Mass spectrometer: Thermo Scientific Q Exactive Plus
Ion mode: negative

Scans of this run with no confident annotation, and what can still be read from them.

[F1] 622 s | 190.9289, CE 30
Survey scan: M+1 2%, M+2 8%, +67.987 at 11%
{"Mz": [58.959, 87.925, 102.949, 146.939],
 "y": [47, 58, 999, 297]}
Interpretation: Reads as inorganic or metal-containing ion.

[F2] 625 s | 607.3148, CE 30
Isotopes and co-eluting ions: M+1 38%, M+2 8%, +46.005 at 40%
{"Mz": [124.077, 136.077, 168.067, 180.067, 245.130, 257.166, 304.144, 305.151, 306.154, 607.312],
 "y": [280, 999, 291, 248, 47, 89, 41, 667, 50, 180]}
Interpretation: Ion C33H43N4O7-, likely [M-H]- of C33H44N4O7; structure open. Class: Tetrapyrroles and derivatives.
Peak assignments: m/z 124.077 C7H10NO-; m/z 136.077 C8H10NO-; m/z 168.067 C8H10NO3-; m/z 180.067 C9H10NO3-; m/z 245.130 C14H17N2O2-; m/z 257.166 C16H21N2O-; m/z 305.151 C16H21N2O4-; m/z 607.312 precursor

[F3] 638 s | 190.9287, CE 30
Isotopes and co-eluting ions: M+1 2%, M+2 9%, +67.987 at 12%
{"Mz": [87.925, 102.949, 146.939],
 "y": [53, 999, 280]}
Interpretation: Reads as inorganic or metal-containing ion.

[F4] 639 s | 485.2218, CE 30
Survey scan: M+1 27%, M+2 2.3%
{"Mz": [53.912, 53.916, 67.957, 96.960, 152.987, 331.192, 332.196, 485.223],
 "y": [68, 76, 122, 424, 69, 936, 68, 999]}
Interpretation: Ion C24H37O8S-, likely [M-H]- of C24H38O8S; structure open. Class: Steroids and steroid derivatives. This scan alone may not settle the call.
Peak assignments: m/z 96.960 HO4S-; m/z 152.987 C3H5O5S-; m/z 331.192 C20H27O4-; m/z 485.223 precursor
Ranked candidates for C24H38O8S [M-H]-: 16% CC(CCC(=O)O)C1CCC2C3C(OS(=O)(=O)O)CC4CC(=O)CCC4(C)C3CC(O)C12C; 3% CC(CCC(=O)O)C1CCC2C3C(O)CC4CC(OS(=O)(=O)O)CCC4(C)C3CC(=O)C12C (in silico); 81% something else

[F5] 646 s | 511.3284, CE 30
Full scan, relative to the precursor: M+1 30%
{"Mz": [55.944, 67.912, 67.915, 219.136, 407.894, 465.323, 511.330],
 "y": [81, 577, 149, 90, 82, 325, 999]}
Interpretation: Best ion formula, uncertain: C28H47O8-.

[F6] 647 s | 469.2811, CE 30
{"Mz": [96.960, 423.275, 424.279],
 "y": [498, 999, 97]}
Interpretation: Best ion formula, uncertain: C25H41O8-. Class: Steroids and steroid derivatives. The spectrum may be mixed.
Peak assignments: m/z 423.275 C24H39O6- loss of CH2O2

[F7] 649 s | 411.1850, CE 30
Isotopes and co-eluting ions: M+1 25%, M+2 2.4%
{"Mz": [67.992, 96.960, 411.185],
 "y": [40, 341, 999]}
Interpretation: Best ion formula, uncertain: C21H31O6S-.
Peak assignments: m/z 96.960 HO4S-; m/z 411.185 precursor
Ranked candidates for C21H32O6S [M-H]-: 10% CC(=O)C1CCC2C3CC(O)C4CC(OS(=O)(=O)O)CCC4(C)C3=CCC12C; 7% 17-Hydroxypregnenolone sulfate, CC(=O)C1(O)CCC2C3CC=C4CC(OS(=O)(=O)O)CCC4(C)C3CCC21C; 4% CC(OS(=O)(=O)O)C1(O)CCC2C3CCC4=CC(=O)CCC4(C)C3CCC21C; 79% something else

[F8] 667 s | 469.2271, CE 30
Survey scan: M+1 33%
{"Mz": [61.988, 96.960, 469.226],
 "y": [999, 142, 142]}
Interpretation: The ion is C24H37O7S-. This scan alone may not settle the call. Some main peaks are unassigned, so the spectrum may be mixed.
